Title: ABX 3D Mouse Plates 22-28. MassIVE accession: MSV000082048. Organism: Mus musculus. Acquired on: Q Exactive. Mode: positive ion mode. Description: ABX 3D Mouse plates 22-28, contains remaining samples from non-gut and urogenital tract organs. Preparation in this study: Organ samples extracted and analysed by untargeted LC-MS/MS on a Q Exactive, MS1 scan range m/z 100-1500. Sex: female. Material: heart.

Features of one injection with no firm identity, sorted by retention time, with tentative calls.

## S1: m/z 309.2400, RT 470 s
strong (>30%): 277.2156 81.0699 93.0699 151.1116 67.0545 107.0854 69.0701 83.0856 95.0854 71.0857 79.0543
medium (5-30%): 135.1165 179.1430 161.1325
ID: Fragments with one fitting formula: 107.0854 C8H11+, 95.0854 C7H11+, 93.0699 C7H9+, 83.0856 C6H11+, 81.0699 C6H9+, 79.0543 C6H7+, 71.0857 C5H11+, 69.0701 C5H9+, 67.0545 C5H7+. No formula scored well. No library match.

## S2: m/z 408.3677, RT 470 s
strong (>30%): 195.1225 [C8H19O5+] 89.0597 133.0858
medium (5-30%): 107.0700 [C4H11O3+] 151.0964 [C6H15O4+] 177.1120
weak (<5%): 196.1261 184.0732 169.0262 57.0705
ID: [M+NH4]+ of C22H46O5; a weak lead is 2-[2-[2-(2-tetradecoxyethoxy)ethoxy]ethoxy]ethanol, CCCCCCCCCCCCCCOCCOCCOCCOCCO or something close to it.
Possible structures for C22H46O5 [M+NH4]+ (probability): 64% 2-[2-[2-(2-tetradecoxyethoxy)ethoxy]ethoxy]ethanol, CCCCCCCCCCCCCCOCCOCCOCCOCCO | 36% none of these

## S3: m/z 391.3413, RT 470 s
strong (>30%): 89.0597 195.1225 [C8H19O5+ loss of C14H28] 133.0858
medium (5-30%): 80.9479 107.0700 [C4H11O3+] 151.0963 [C6H15O4+] 177.1120
weak (<5%): 184.0731
ID: [M+H]+ of C22H46O5; probably 2-[2-[2-(2-tetradecoxyethoxy)ethoxy]ethoxy]ethanol, CCCCCCCCCCCCCCOCCOCCOCCOCCO or a near isomer.
Possible structures for C22H46O5 [M+H]+ (probability): 72% 2-[2-[2-(2-tetradecoxyethoxy)ethoxy]ethoxy]ethanol, CCCCCCCCCCCCCCOCCOCCOCCOCCO | 28% none of these

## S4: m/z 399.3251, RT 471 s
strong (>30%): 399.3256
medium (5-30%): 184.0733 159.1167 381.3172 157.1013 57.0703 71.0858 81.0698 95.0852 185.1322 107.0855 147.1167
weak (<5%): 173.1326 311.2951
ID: Fragments with one fitting formula: 173.1326 C13H17+, 159.1167 C12H15+, 157.1013 C12H13+, 147.1167 C11H15+, 107.0855 C8H11+, 95.0852 C7H11+, 81.0698 C6H9+, 71.0858 C5H11+, 57.0703 C4H9+. No formula scored well. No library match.

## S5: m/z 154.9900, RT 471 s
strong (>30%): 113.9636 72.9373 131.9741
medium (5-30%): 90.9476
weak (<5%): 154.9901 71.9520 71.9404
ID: Reads as inorganic or metal-containing ion.

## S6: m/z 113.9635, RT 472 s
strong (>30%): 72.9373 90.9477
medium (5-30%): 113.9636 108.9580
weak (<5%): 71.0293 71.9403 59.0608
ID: Likely iron adduct ion: FeC2H4NO+.

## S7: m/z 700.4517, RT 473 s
strong (>30%): 146.9815 [C2H5NaO4P+] 517.3856 [C30H54NaO5+ loss of C5H14NO4P] 86.0964 [C5H12N+] 184.0731 641.3784 [C32H59NaO9P+ loss of C3H9N]
medium (5-30%): 109.1011 [C8H13+] 67.0545 [C5H7+] 518.3882 71.0858 [C5H11+] 71.0732 57.0703 [C4H9+] 95.0856 [C7H11+] 495.4040 [C30H55O5+] 700.4581 [C35H68NNaO9P+ (precursor)]
ID: Likely the lipid PC 27:1;O (C35H68NO9P, [M+Na]+).

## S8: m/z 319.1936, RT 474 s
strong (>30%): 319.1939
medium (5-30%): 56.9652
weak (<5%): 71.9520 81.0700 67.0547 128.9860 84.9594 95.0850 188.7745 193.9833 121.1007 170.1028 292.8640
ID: Likely calcium adduct ion: CaC18H31O2+. A better scan would help confirm this.
